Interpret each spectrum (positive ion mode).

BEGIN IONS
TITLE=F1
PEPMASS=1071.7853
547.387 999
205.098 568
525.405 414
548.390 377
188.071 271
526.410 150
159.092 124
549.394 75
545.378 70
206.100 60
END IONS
Ion formula C66H104N4NaO6+; adduct and structure open. This ion alone may not settle the call. Much of the strong signal is not assigned to this ion. It comes off at 9.7 min.

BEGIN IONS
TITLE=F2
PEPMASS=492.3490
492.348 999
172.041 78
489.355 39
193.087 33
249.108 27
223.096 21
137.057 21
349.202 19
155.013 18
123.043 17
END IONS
Ion formula C27H51NNaO3S+; adduct and structure open. This ion alone may not settle the call. It comes off at 9.7 min.

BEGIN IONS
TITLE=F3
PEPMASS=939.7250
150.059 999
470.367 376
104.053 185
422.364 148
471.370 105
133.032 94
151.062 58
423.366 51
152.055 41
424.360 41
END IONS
Likely formula C27H51NO3S ([2M+H]+, ion C54H103N2O6S2+). Class: Carboxylic acids and derivatives. This ion alone may not settle the call. Confidence 0.83. It comes off at 9.7 min.

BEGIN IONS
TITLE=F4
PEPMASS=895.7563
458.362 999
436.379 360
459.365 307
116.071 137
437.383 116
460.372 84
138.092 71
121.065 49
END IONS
Small ions: 138.092 C8H12NO+, 116.071 C5H10NO2+. It comes off at 9.8 min.

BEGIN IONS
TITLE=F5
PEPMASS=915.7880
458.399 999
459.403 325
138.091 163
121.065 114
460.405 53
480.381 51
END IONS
Tentative composition C60H103N2O4+. This ion alone may not settle the call. Confidence 0.56. It comes off at 9.8 min.

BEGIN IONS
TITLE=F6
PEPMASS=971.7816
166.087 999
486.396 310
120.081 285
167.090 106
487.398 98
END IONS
Tentative composition C62H103N2O6+. This ion alone may not settle the call. Confidence 0.63. It comes off at 9.9 min.

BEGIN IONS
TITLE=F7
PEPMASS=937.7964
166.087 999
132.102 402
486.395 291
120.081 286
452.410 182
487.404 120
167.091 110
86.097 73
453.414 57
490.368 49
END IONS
Small ions: 132.102 C6H14NO2+, 120.081 C8H10N+, 86.097 C5H12N+. Commonly read as 120.081 (phenylalanine immonium), though other structures fit. It comes off at 9.9 min.

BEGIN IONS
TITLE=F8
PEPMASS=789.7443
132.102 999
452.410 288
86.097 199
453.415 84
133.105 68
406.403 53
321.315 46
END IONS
Small ions: 132.102 C6H14NO2+, 86.097 C5H12N+. Commonly read as 86.097 (leucine or isoleucine immonium), though other structures fit. It comes off at 10.0 min.

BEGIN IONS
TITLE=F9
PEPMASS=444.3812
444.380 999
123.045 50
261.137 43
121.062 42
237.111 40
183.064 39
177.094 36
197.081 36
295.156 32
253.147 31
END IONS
Tentative composition C27H51NNaO2+. This ion alone may not settle the call. It comes off at 10.0 min.

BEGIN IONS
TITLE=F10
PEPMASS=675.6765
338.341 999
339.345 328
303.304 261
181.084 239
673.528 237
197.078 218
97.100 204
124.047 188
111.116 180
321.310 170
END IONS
Tentative composition C44H87N2O2+. It comes off at 10.0 min.

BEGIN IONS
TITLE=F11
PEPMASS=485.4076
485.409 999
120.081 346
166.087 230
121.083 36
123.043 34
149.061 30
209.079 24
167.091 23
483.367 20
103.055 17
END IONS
Small ions: 166.087 C9H12NO2+, 120.081 C8H10N+. Commonly read as 120.081 (phenylalanine immonium), though other structures fit. Tentative formulas, best first: C26H53N4O4+ (score 0.10, explains 55%). It comes off at 10.0 min.

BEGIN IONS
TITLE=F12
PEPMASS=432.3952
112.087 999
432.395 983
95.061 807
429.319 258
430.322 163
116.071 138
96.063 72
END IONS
Small ions: 116.071 C5H10NO2+, 112.087 C5H10N3+, 95.061 C5H7N2+. Tentative formulas, best first: C27H50N3O+ (score 0.29, explains 38%). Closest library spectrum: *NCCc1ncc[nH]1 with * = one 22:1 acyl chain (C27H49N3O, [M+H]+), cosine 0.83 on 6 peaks; too weak to name it. It comes off at 10.0 min.

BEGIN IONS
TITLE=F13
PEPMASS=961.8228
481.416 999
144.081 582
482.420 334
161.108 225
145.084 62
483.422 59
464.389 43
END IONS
Possibly a dimer of the ion at 481.416. Small ions: 161.108 C10H13N2+, 144.081 C10H10N+. It comes off at 10.2 min.

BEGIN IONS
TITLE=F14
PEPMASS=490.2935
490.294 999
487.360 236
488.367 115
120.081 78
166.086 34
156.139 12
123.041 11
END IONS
Small ions: 156.139 C9H18NO+, 120.081 C8H10N+. Commonly read as 120.081 (phenylalanine immonium), though other structures fit. It comes off at 10.3 min.

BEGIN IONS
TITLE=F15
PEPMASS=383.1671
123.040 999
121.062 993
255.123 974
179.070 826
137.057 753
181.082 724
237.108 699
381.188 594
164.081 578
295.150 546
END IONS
Likely formula C17H28O8 ([M+Na]+, ion C17H28NaO8+). A better scan would help confirm this. Confidence 0.83. It comes off at 10.5 min.

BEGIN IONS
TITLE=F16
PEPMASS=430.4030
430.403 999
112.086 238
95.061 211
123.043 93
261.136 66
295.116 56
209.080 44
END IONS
Ion formula C27H53NNaO+; adduct and structure open. This ion alone may not settle the call. It comes off at 10.7 min.

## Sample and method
Mass spectrometer: maXis
Sample metadata: method: LC-MS/MS positive mode, maXis Q-ToF; run type: standard; material: synthetic N-acyl amide mixture from C22:1 fatty acid
Dataset: Synthetic mixtures of acyl amides
Keywords: acyl amides, lipid
Repository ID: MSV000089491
